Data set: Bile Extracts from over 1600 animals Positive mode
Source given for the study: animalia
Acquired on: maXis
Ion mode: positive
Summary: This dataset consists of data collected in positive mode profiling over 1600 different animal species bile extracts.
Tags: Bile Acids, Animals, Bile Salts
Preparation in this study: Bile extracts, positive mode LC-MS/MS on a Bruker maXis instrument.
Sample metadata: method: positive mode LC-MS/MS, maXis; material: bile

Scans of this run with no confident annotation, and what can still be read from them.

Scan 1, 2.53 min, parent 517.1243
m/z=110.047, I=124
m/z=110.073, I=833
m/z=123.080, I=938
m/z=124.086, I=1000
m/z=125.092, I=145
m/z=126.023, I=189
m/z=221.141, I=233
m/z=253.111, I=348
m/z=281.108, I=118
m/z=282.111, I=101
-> Unassigned.

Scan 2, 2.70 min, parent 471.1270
m/z=184.085, I=117 C4H15N3O3P+
m/z=216.076, I=160
m/z=243.087, I=1000
m/z=244.101, I=117
m/z=341.123, I=150
m/z=357.122, I=174
m/z=359.092, I=196
m/z=359.131, I=875
m/z=377.140, I=118
m/z=471.127, I=187 C18H24N4O9P+ precursor
-> [M+H]+ of C18H23N4O9P; a weak lead is COP(=O)(O)OCC(O)C(O)C(O)Cn1c2nc(=O)[nH]c(=O)c-2nc2cc(C)c(C)cc21 or something close to it.
Possible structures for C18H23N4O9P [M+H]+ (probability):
- COP(=O)(O)OCC(O)C(O)C(O)Cn1c2nc(=O)[nH]c(=O)c-2nc2cc(C)c(C)cc21, p=0.40
- not listed, p=0.60

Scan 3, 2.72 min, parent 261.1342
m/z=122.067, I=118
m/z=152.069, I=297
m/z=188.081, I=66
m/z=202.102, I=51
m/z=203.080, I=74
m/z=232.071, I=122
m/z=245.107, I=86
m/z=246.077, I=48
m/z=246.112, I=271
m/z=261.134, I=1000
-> Unassigned.

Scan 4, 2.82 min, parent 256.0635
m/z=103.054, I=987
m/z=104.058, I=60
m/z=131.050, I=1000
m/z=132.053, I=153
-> Ranked ion formulas (unconfirmed): C11H14NO4S+ (score 0.56, explains 70%). The first would be C11H13NO4S as [M+H]+. If C11H14NO4S+: fragment formulas: 131.050 C9H7O+, 103.054 C8H7+.

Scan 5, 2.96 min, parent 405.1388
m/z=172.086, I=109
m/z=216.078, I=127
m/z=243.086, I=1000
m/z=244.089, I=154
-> Ranked ion formulas (unconfirmed): C21H22N2NaO5+ (score 0.22, explains 100%). Mass differences fit C6H10O5 to 243.086.

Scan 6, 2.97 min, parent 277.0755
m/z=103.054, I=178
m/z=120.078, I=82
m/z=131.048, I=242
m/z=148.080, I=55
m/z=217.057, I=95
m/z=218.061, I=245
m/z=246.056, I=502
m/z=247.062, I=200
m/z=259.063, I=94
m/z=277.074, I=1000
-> Ranked ion formulas (unconfirmed): C12H13N4O2S+ (score 0.29, explains 82%). Mass differences fit C2H4O2 to 217.057.

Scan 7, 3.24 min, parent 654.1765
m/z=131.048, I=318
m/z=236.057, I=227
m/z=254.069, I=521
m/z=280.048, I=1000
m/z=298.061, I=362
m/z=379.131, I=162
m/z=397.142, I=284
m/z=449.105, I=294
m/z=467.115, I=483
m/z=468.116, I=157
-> Best ion formula, uncertain: C26H42KNNaO10S2+. Another ion of the same compound would help confirm this.

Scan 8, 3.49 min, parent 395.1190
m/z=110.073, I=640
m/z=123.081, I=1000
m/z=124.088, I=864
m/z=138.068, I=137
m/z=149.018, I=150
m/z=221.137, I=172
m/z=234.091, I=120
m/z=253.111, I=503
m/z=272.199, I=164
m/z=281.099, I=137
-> Best ion formula, uncertain: C17H20FN4O4S+.
Possible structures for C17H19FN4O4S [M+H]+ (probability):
- O=C(O)c1ccc(S(=O)(=O)N2CCN(c3cc(C4CC4)[nH]n3)CC2)cc1F, p=0.44
- not listed, p=0.56

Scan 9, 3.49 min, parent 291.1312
m/z=103.055, I=375 C8H7+ (C7H12N2O4 lost)
m/z=126.023, I=49
m/z=131.049, I=1000 C9H7O+ (C6H12N2O3 lost)
m/z=132.055, I=96
m/z=143.082, I=129 C6H11N2O2+ (C9H8O2 lost)
m/z=148.077, I=86 C9H10NO+ (C6H9NO3 lost)
-> Best ion formula, uncertain: C15H19N2O4+. This scan alone may not settle the call.

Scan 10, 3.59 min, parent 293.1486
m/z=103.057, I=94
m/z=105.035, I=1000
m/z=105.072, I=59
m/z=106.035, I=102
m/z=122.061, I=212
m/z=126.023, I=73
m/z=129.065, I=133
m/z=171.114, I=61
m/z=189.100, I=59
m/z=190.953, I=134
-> Ranked ion formulas (unconfirmed): C15H21N2O4+ (score 0.38, explains 54%).

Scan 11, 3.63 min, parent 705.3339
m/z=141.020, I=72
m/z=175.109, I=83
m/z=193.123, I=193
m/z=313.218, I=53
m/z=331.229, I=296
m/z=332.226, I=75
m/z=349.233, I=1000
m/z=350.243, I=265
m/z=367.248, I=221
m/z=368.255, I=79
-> Best ion formula, uncertain: C33H53O16+. Some main peaks are unassigned, so the spectrum may be mixed.

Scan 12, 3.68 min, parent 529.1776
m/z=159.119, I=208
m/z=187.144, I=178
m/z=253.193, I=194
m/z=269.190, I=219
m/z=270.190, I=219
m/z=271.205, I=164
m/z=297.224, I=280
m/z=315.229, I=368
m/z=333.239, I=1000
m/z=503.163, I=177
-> Unknown.

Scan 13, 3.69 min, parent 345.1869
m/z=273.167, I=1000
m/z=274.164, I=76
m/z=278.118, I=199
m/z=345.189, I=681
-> Likely formula C15H30O7 ([M+Na]+, ion C15H30NaO7+). This scan alone may not settle the call.
Possible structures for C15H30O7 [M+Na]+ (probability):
- CC(O)COC(C)COC(C)COC(C)COCCC(=O)O, p=0.20
- CC(O)COC(C)COC(C)COC(C)COC(C)C(=O)O (in silico), p=0.11
- CCCCOCCOCCOCCOCCOCCC(=O)O, p=0.06
- not listed, p=0.63

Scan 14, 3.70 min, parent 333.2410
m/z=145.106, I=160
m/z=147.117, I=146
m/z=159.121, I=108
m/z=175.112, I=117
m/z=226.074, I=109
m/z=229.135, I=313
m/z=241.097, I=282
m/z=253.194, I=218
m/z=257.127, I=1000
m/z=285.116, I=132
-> Best ion formula, uncertain: C21H33O3+. Some main peaks are unassigned, so the spectrum may be mixed.

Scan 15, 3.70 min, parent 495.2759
m/z=123.080, I=190 C8H11O+
m/z=126.023, I=576 C2H8NO3S+
m/z=163.152, I=202
m/z=181.158, I=223 C12H21O+
m/z=245.173, I=466 C13H25O4+
m/z=283.193, I=292
m/z=316.156, I=252 C15H26NO4S+ (C7H17NO4 lost)
m/z=333.237, I=227
m/z=370.257, I=1000 C20H36NO5+ (C2H7NO3S lost)
m/z=371.253, I=224 C19H35N2O5+ (C3H8O3S lost)
-> Best ion formula, uncertain: C22H43N2O8S+. This scan alone may not settle the call.
Possible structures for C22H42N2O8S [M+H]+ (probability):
- C[N+](C)(C)CC(CC(=O)[O-])OC(=O)CCCCCCCCCCCC(=O)NCCS(=O)(=O)O (in silico), p=0.13
- not listed, p=0.87

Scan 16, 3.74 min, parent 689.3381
m/z=126.023, I=134
m/z=141.021, I=312
m/z=255.208, I=126 C19H27+
m/z=279.211, I=127 C21H27+
m/z=297.223, I=313 C21H29O+
m/z=315.232, I=649 C21H31O2+
m/z=333.241, I=617 C21H33O3+
m/z=334.246, I=162
m/z=351.251, I=1000 C21H35O4+
m/z=352.258, I=264
-> Best ion formula, uncertain: C33H53O15+.

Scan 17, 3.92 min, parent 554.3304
m/z=126.055, I=295 C6H8NO2+
m/z=138.055, I=1000 C7H8NO2+
m/z=139.058, I=77
m/z=144.066, I=295 C6H10NO3+
m/z=149.134, I=48
m/z=168.066, I=345 C8H10NO3+
m/z=186.076, I=355 C8H12NO4+
m/z=204.086, I=500 C8H14NO5+
m/z=205.090, I=55
m/z=333.242, I=116 C21H33O3+
-> Likely formula C29H47NO9 ([M+H]+, ion C29H48NO9+).

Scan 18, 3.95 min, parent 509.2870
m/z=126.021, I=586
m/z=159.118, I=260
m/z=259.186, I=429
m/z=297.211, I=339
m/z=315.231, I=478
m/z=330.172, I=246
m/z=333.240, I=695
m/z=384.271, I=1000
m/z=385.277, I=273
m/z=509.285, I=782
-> Unassigned.

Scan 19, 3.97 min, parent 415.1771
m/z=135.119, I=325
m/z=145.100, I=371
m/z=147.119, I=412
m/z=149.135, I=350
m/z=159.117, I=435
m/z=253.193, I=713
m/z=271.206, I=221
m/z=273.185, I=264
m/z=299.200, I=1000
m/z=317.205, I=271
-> By mass alone: 159.117 C12H15+.

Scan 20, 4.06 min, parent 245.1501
m/z=157.076, I=170 C10H9N2+ (CH12O4 lost)
m/z=159.069, I=100
m/z=159.092, I=426 C10H11N2+ (CH10O4 lost)
m/z=174.105, I=107
m/z=175.086, I=357 C10H11N2O+ (CH10O3 lost)
m/z=176.082, I=75
m/z=202.047, I=74
m/z=202.095, I=1000
m/z=203.102, I=144 C8H15N2O4+ (C3H6 lost)
m/z=228.075, I=144
-> Likely formula C11H20N2O4 ([M+H]+, ion C11H21N2O4+). This scan alone may not settle the call.
Possible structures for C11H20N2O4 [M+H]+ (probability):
- 2-(carbamoylcarbamoyl)-2-ethyl-3-methylhexanoic acid, CCCC(C)C(CC)(C(=O)O)C(=O)NC(N)=O, p=0.33
- not listed, p=0.67

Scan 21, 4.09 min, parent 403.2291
m/z=331.207, I=1000 C15H32NaO6+ (C3H4O2 lost)
m/z=332.211, I=140
m/z=403.230, I=527 C18H36NaO8+ precursor
-> Likely formula C18H36O8 ([M+Na]+, ion C18H36NaO8+). This scan alone may not settle the call.
Possible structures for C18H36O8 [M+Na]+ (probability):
- CCC(C)COCCOCCOCCOCCOCCOCCC(=O)O, p=0.27
- CCCCCOCCOCCOCCOCCOCCOCCC(=O)O, p=0.24
- not listed, p=0.49

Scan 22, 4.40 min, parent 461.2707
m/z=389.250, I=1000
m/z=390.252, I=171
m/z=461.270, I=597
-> Likely formula C21H42O9 ([M+Na]+, ion C21H42NaO9+).
Possible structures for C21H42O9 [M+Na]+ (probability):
- CC(O)COC(C)COC(C)COC(C)COC(C)COC(C)COCCC(=O)O, p=0.24
- CC(O)COC(C)COC(C)COC(C)COC(C)COC(C)COC(C)C(=O)O (in silico), p=0.11
- not listed, p=0.65

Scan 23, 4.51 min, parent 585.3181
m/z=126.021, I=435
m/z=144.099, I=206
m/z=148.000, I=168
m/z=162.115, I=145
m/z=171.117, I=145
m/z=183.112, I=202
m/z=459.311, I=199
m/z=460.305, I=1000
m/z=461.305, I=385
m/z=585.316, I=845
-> By mass alone: 171.117 C13H15+.

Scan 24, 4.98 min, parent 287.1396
m/z=128.051, I=244 C9H6N+ (C7H13NO3 lost)
m/z=146.061, I=1000 C9H8NO+ (C7H11NO2 lost)
m/z=147.063, I=58
m/z=155.064, I=90
m/z=173.071, I=79 C10H9N2O+ (C6H10O2 lost)
m/z=174.059, I=243
m/z=223.122, I=165 C15H15N2+ (CH2O2 + H2O lost)
m/z=224.121, I=80
m/z=241.134, I=386 C15H17N2O+ (CH2O2 lost)
m/z=242.131, I=79
-> [M+H]+ of C16H18N2O3; a weak lead is 3-methyl-2-(quinoline-2-carbonylamino)pentanoic acid, CCC(C)C(NC(=O)c1ccc2ccccc2n1)C(=O)O or something close to it.
Possible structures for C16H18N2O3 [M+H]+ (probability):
- 3-methyl-2-(quinoline-2-carbonylamino)pentanoic acid, CCC(C)C(NC(=O)c1ccc2ccccc2n1)C(=O)O, p=0.22
- not listed, p=0.78

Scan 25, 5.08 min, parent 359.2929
m/z=145.103, I=304
m/z=159.119, I=382
m/z=185.134, I=258 C14H17+ (C10H22O2 lost)
m/z=213.162, I=483 C16H21+ (C8H18O2 lost)
m/z=227.179, I=248 C17H23+ (C7H16O2 lost)
m/z=239.177, I=276
m/z=241.195, I=254 C18H25+ (C6H14O2 lost)
m/z=255.205, I=270
m/z=341.282, I=1000 C24H37O+ (H2O lost)
m/z=342.288, I=271
-> Best ion formula, uncertain: C24H39O2+. Another ion of the same compound would help confirm this.

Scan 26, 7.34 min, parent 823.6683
m/z=146.984, I=144 C4H4O4P+
m/z=184.074, I=1000
m/z=185.074, I=101
m/z=325.207, I=49
m/z=640.594, I=219
m/z=641.599, I=86
m/z=642.613, I=72
m/z=764.601, I=144 C43H84NNaO6P+ (C3H9N lost)
m/z=765.601, I=78
m/z=766.589, I=71
-> Best ion formula, uncertain: C46H93N2NaO6P+.

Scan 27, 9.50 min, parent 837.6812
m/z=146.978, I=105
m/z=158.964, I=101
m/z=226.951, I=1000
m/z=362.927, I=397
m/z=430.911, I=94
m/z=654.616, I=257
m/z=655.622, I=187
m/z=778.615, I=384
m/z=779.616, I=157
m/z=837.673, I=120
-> Best ion formula, uncertain: C47H95N2NaO6P+. Some main peaks are unassigned, so the spectrum may be mixed.

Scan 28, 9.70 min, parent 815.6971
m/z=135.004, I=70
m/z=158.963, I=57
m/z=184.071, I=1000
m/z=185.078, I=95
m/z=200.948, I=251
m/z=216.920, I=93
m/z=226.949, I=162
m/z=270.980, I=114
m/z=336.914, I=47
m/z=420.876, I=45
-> The ion is C47H96N2O6P+.

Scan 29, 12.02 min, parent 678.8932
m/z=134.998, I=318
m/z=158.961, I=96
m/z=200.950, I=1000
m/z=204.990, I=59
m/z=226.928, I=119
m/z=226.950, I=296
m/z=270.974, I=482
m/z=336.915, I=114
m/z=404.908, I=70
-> Likely inorganic or metal-containing ion.
